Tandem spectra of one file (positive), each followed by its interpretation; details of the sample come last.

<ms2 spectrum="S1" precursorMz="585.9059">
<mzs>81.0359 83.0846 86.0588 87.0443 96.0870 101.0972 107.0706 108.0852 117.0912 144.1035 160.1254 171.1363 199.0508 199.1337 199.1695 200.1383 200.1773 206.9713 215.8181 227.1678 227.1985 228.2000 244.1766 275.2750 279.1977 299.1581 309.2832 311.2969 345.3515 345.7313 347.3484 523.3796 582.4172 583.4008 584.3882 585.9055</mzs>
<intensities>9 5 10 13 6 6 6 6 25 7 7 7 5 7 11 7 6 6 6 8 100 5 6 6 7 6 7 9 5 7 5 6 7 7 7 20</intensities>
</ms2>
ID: Fragments with one fitting formula: 117.0912 C6H13O2+, 107.0706 C4H11O3+, 87.0443 C4H7O2+, 83.0846 C6H11+. Formula: undetermined. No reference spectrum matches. It comes off at 517 s.

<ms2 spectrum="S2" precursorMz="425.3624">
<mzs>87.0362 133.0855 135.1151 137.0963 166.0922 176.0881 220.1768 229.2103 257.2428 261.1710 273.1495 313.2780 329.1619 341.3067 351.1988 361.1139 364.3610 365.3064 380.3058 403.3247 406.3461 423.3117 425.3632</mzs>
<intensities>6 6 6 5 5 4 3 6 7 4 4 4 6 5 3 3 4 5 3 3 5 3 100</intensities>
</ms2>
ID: Best ion formula, uncertain: C26H49O4+. This scan alone may not settle the call. It comes off at 514 s.

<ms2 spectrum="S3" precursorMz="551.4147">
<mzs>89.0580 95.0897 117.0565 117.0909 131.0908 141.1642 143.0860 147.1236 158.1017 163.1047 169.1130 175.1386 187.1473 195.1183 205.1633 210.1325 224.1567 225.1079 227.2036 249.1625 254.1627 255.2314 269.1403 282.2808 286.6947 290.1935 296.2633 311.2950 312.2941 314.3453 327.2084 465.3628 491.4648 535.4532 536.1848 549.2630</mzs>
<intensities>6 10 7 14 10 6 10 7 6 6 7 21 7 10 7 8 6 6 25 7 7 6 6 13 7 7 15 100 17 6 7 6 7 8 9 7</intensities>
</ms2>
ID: Fragments with one fitting formula: 147.1236 C5H15N4O+, 143.0860 C11H11+, 141.1642 C10H21+. Formula: undetermined. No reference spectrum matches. It comes off at 512 s.

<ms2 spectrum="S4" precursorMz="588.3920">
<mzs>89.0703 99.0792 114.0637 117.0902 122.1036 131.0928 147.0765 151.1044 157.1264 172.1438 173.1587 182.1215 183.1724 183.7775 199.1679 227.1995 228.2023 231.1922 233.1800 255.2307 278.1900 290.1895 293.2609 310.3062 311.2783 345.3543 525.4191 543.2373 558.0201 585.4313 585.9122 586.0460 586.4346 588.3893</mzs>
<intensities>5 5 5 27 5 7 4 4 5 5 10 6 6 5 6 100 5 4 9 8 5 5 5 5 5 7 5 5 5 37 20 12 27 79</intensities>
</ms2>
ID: Best ion formula, uncertain: C34H54NO7+. This scan alone may not settle the call. It comes off at 516 s.
Possible structures for C34H50O7 [M+NH4]+ (probability): carbenoxolone, CC1(C(=O)O)CCC2(C)CCC3(C)C(=CC(=O)C4C5(C)CCC(OC(=O)CCC(=O)O)C(C)(C)C5CCC43C)C2C1: 0.22; not listed: 0.78

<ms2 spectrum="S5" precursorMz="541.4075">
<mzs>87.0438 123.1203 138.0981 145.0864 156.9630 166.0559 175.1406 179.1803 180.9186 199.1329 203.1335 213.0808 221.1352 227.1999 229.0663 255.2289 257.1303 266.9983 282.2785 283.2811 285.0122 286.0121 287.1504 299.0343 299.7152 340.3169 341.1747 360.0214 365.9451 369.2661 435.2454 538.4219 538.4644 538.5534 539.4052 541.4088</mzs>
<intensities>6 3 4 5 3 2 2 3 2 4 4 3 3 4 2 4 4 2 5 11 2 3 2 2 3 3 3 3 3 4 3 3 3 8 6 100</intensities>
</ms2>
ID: Best ion formula, uncertain: C29H58NaO7+. This ion alone may not settle the call. It comes off at 516 s.

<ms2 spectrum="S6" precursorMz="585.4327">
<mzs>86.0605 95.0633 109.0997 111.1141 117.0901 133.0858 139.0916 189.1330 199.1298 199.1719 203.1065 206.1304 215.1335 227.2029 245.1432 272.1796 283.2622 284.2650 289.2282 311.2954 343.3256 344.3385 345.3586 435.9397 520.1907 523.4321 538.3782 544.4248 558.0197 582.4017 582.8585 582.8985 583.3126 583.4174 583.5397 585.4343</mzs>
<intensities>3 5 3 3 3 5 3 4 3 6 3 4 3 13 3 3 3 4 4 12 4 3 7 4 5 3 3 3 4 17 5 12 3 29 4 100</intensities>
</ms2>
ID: Best ion formula, uncertain: C31H62NaO8+. This scan alone may not settle the call. It comes off at 513 s.

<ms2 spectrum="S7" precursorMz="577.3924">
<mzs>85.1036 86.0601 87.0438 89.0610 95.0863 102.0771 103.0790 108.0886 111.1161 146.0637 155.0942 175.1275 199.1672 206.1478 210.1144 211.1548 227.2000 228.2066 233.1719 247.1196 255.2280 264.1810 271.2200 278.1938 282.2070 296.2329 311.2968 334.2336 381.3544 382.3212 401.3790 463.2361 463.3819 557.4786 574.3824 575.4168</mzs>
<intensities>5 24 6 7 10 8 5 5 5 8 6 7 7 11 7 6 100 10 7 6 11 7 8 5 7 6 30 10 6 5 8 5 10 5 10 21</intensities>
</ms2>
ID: Best ion formula, uncertain: C30H57O10+. This scan alone may not settle the call. It comes off at 516 s.
Possible structures for C30H56O10 [M+H]+ (probability): C=C(C)C(=O)OCCOCCOCCOCCOCCOCCOCCOC(=O)CCCCCCCCCCC: 0.10; CCCCCCCCCCCC(O)CC(=O)OC(CCCCCCC)CC(=O)OC1OC(CO)C(O)C(O)C1O: 0.08; CCCCCCCCCCCC(CC(=O)OC(=O)CC(O)CCCCCCC)OC1OC(CO)C(O)C(O)C1O: 0.03; not listed: 0.79

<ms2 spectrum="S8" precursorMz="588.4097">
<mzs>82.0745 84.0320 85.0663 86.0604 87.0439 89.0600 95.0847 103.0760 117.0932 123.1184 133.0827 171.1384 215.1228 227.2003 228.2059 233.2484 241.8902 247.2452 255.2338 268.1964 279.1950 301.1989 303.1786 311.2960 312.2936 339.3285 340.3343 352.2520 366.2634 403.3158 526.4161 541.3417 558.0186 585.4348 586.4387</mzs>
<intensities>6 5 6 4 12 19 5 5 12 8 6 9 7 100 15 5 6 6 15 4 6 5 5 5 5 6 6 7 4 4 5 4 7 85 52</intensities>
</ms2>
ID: Best ion formula, uncertain: C31H58NO9+. This scan alone may not settle the call. It comes off at 515 s.

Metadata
Species: Homo sapiens
MS platform: maXis impact HD
Material: stool (fecal swab)
Method: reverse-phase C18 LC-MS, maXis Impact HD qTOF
Extract: 90% ethanol-water
Data set: American Gut Phase 1 - Metabolomics
Keywords: human, stool, fecal, metabolome
Accession: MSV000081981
